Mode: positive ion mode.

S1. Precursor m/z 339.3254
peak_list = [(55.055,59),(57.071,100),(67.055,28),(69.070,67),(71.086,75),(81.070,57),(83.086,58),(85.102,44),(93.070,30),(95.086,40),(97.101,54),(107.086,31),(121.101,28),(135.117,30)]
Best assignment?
[M+H-H2O]+ of C22H44O3; a weak lead is 8-hydroxydocosanoic acid, CCCCCCCCCCCCCCC(O)CCCCCCC(=O)O or something close to it. Class: Fatty Acyls. (p = 0.51). Observed at 8.3 min.
Peak assignments: m/z 135.117 C10H15+; m/z 121.101 C9H13+; m/z 107.086 C8H11+; m/z 97.101 C7H13+; m/z 95.086 C7H11+; m/z 93.070 C7H9+; m/z 85.102 C6H13+; m/z 83.086 C6H11+; m/z 81.070 C6H9+; m/z 71.086 C5H11+; m/z 69.070 C5H9+; m/z 67.055 C5H7+; m/z 57.071 C4H9+; m/z 55.055 C4H7+

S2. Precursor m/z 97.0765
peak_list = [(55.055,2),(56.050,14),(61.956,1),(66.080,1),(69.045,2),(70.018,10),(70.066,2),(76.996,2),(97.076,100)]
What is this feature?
Ion formula probably C5H9N2+. (p = 0.56). Observed at 8.3 min.
Peak assignments: m/z 97.076 C5H9N2+ precursor; m/z 70.066 C4H8N+ (HCN lost); m/z 69.045 C3H5N2+ (C2H4 lost); m/z 56.050 C3H6N+ (C2H3N lost); m/z 55.055 C4H7+ (CH2N2 lost)

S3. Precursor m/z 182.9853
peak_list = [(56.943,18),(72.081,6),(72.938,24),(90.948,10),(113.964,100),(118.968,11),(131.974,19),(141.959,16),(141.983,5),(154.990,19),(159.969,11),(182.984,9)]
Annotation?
Reads as inorganic or metal-containing ion. (p = 0.80). Observed at 8.3 min.

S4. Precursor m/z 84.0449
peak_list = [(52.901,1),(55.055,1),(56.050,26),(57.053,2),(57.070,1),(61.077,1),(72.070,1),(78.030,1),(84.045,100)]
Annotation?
Precursor loses CO to 56.050. By mass alone: 56.050 C3H6N+. Ranked ion formulas (unconfirmed): C4H6NO+ 0.15. Observed at 8.4 min.

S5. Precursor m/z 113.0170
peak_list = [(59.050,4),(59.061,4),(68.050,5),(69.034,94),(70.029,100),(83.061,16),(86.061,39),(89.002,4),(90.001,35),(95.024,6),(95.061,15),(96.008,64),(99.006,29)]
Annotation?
No confident match or formula. Observed at 8.4 min.

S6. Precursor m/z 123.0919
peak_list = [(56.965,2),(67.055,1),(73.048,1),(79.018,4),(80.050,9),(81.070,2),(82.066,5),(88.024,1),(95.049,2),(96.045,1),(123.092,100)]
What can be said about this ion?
Composition C7H11N2+; not identified further. A better scan would help confirm this. (p = 0.97). Observed at 8.4 min.
Peak assignments: m/z 123.092 C7H11N2+ precursor; m/z 82.066 C5H8N+ (C2H3N lost); m/z 81.070 C6H9+ (CH2N2 lost); m/z 80.050 C5H6N+ (C2H5N lost); m/z 67.055 C5H7+ (C2H4N2 lost)

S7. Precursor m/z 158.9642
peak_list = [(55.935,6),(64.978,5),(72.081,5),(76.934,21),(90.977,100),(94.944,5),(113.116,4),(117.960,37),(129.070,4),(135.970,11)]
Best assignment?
Reads as inorganic or metal-containing ion. (p = 0.80). Observed at 8.5 min.

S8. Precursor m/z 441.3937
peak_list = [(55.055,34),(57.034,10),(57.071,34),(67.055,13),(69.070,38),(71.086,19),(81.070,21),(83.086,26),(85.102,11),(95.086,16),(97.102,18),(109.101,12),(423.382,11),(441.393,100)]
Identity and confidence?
A weak lead: MG 24:1, C27H52O4, [M+H]+. (p = 0.59). Observed at 8.5 min.
Peak assignments: m/z 441.393 C27H53O4+ precursor; m/z 423.382 C27H51O3+ (H2O lost); m/z 109.101 C8H13+; m/z 97.102 C7H13+; m/z 95.086 C7H11+; m/z 85.102 C6H13+; m/z 83.086 C6H11+; m/z 81.070 C6H9+; m/z 71.086 C5H11+; m/z 69.070 C5H9+; m/z 67.055 C5H7+; m/z 57.071 C4H9+; m/z 57.034 C3H5O+; m/z 55.055 C4H7+

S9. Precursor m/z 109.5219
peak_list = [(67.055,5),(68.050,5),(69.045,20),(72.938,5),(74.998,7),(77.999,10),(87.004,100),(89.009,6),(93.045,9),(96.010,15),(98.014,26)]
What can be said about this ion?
Not annotated. Observed at 8.5 min.

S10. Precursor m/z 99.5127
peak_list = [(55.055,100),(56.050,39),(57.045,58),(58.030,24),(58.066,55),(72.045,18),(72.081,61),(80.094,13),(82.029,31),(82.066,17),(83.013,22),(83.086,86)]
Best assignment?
Not annotated. Observed at 8.5 min.

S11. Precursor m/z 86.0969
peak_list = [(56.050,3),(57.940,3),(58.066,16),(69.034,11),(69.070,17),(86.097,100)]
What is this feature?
Ion C5H12N+, likely [M+H]+ of C5H11N; structure open. (p = 0.89). Observed at 8.6 min.
Peak assignments: m/z 86.097 C5H12N+ precursor; m/z 69.070 C5H9+ (NH3 lost); m/z 58.066 C3H8N+ (C2H4 lost); m/z 56.050 C3H6N+ (C2H6 lost)
Candidates for C5H11N [M+H]+, with the chance of each: Piperidine, C1CCNCC1: 0.40; 3-methylbutan-1-imine, CC(C)CC=N: 0.10; 2-methylbutan-1-imine, CCC(C)C=N: 0.04; something else: 0.46

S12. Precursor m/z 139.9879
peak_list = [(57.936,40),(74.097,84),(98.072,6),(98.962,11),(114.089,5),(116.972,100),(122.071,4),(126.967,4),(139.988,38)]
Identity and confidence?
Reads as inorganic or metal-containing ion. A better scan would help confirm this. (p = 0.78). Observed at 8.6 min.

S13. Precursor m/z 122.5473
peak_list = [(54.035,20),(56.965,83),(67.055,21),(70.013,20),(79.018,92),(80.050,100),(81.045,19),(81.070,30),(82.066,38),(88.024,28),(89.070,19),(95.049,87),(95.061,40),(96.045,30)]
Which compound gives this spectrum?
Not annotated. Observed at 8.6 min.

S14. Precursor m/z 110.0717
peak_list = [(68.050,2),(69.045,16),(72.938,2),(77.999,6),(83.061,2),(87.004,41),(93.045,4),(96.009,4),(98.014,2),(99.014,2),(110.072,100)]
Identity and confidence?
Ion formula probably C5H8N3+. Observed at 8.7 min.

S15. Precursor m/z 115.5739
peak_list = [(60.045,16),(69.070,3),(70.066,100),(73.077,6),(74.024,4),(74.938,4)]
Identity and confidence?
Unknown. Observed at 8.7 min.

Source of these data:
Instrument: Q Exactive Plus
State: OK
Setting: city: Choctaw
Material: backyard soil
Method: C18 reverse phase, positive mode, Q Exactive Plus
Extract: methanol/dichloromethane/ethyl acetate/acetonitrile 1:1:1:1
Title: Universtiy of Oklahoma USA soils 2019
Accession: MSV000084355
